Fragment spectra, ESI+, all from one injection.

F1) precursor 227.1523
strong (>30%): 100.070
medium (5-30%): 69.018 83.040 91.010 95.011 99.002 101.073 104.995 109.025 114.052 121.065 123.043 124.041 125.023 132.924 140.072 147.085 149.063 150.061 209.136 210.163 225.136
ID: No annotation. RT = 49 s

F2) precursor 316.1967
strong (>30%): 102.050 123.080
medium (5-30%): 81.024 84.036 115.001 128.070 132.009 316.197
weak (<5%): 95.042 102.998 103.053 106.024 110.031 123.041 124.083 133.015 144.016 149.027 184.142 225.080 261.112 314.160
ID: No annotation. RT = 132 s

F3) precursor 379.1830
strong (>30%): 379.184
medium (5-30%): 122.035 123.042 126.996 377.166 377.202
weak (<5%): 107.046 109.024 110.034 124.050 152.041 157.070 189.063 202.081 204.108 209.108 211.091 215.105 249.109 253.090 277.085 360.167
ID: By mass alone: 124.050 C5H6N3O+, 122.035 C5H4N3O+. RT = 135 s

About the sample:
Organism: Pseudo-nitzschia multistriata
Instrument: impact HD
Material: culture supernatant (exometabolome)
Extract: methanol; C18 solid phase extraction
Project: Pseudo-nitzschia multistriata
